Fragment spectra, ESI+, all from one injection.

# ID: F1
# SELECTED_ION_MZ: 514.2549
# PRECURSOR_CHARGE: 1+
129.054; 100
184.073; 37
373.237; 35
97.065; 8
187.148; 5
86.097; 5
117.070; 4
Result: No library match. Formula candidates: C27H36N3O7+ 0.33; C25H41NO8P+ 0.21. Losses from the precursor: C2H8NO4P to 373.237. Small ions: 129.054 C6H9O3+, 97.065 C6H9O+. It comes off at 4.1 min.

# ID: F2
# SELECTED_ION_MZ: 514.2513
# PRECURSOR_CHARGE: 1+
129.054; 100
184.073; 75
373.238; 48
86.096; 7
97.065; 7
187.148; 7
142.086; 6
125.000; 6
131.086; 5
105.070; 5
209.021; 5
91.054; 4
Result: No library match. No formula scored well. Small ions: 142.086 C7H12NO2+, 129.054 C6H9O3+, 97.065 C6H9O+, 86.096 C5H12N+. It comes off at 4.1 min.

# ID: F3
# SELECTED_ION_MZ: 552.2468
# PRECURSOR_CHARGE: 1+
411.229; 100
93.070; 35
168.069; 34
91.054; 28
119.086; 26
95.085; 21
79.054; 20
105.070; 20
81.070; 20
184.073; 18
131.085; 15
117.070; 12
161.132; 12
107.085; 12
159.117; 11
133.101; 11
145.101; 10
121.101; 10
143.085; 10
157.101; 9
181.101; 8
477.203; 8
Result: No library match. Formula candidates: C24H42NO11S+ 0.14. Losses from the precursor: C2H8NO4P to 411.229. Small ions: 119.086 C9H11+, 95.085 C7H11+, 93.070 C7H9+, 91.054 C7H7+, 79.054 C6H7+. It comes off at 4.2 min.

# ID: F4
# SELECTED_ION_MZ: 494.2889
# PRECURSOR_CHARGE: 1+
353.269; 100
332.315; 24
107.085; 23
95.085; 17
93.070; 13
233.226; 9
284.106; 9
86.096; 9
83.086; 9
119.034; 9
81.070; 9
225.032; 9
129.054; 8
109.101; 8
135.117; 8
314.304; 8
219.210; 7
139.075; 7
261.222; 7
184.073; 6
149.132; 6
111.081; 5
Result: Ion formula probably C23H45NO8P+. Class: Glycerophospholipids. (p = 0.77). It comes off at 4.4 min.

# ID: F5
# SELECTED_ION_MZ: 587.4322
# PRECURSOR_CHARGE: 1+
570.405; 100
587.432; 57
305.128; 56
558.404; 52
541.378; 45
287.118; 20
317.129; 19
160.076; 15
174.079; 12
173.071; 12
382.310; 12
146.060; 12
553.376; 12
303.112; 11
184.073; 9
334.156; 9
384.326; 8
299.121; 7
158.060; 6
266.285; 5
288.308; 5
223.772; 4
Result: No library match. Formula candidates: C37H55N4O2+ 0.45. Losses from the precursor: NH3 to 570.405. It comes off at 4.5 min.

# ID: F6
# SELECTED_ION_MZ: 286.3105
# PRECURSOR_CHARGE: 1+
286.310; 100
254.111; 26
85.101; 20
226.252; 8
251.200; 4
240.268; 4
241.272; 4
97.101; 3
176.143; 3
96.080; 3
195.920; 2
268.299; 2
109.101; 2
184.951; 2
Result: Ion formula C18H40NO+; adduct and structure open. It comes off at 4.6 min.

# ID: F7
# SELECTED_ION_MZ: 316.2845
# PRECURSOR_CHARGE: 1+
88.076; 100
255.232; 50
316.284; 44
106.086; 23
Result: Likely N,N-bis(2-hydroxyethyl)tetradecanamide, CCCCCCCCCCCCCC(=O)N(CCO)CCO or a close isomer (C18H37NO3, [M+H]+). (p = 0.71). It comes off at 4.6 min.
Possible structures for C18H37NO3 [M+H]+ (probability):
- N,N-bis(2-hydroxyethyl)tetradecanamide, CCCCCCCCCCCCCC(=O)N(CCO)CCO, p=0.71
- none of these, p=0.29

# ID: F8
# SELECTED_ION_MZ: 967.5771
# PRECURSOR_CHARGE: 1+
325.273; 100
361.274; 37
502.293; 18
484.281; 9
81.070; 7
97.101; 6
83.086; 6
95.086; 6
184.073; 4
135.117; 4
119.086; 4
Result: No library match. No formula scored well. Small ions: 97.101 C7H13+, 95.086 C7H11+, 83.086 C6H11+, 81.070 C6H9+. It comes off at 4.7 min.

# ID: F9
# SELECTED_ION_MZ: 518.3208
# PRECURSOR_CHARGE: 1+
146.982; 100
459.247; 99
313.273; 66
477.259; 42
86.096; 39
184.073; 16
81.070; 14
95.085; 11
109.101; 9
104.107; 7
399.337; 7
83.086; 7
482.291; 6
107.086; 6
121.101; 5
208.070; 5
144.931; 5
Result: A weak lead: LPC 16:0, C24H50NO7P, [M+Na]+. (p = 0.69). It comes off at 4.8 min.

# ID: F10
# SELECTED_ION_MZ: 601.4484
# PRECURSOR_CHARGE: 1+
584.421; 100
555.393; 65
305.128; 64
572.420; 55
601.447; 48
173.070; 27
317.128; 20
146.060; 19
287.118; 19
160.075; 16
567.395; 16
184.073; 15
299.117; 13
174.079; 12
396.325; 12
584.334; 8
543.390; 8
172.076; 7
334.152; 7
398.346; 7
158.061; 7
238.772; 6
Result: Ion formula probably C38H57N4O2+. (p = 0.51). It comes off at 4.8 min.

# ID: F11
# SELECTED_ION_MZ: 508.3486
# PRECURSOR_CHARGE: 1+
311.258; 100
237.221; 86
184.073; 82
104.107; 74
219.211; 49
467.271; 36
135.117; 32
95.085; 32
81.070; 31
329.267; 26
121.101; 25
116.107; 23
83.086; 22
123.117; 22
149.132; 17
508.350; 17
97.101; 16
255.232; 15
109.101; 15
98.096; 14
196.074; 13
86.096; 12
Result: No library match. No formula scored well. Small ions: 135.117 C10H15+, 121.101 C9H13+, 104.107 C5H14NO+, 95.085 C7H11+, 81.070 C6H9+. It comes off at 4.9 min.

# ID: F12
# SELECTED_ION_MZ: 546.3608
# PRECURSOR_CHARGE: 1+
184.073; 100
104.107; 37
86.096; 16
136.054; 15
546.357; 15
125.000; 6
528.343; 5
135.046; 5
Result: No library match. No formula scored well. Small ions: 104.107 C5H14NO+, 86.096 C5H12N+. It comes off at 4.9 min.

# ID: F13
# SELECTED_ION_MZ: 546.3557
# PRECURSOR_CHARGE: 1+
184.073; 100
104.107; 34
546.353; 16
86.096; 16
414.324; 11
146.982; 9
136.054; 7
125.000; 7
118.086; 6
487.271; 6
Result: A weak lead: LPC 20:3, C28H52NO7P, [M+H]+. (p = 0.69). It comes off at 4.9 min.

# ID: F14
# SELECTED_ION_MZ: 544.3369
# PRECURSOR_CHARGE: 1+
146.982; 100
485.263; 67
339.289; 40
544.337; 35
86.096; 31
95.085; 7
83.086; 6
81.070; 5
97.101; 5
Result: Likely the lipid LPC 18:1 (C26H52NO7P, [M+Na]+). (p = 0.89). It comes off at 4.9 min.

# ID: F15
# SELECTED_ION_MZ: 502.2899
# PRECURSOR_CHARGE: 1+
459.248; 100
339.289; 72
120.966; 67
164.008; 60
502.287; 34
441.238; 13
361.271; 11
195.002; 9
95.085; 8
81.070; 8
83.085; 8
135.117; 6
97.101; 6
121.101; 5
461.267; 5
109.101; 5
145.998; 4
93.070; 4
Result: Ion C23H46NNaO7P+, likely [M+Na]+ of C23H46NO7P; structure open. Class: Glycerophospholipids. (p = 0.98). It comes off at 4.9 min.

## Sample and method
Organism or sample type: Tunicata
Instrument: 6545 Q-TOF LC/MS
Study design: Tunicates (mainly Didemnum and Lissoclinum) were collected in 2018 and extracted for LC-MS/MS natural product profiling. The runs are specimen extracts, fractions and blanks.
Preparation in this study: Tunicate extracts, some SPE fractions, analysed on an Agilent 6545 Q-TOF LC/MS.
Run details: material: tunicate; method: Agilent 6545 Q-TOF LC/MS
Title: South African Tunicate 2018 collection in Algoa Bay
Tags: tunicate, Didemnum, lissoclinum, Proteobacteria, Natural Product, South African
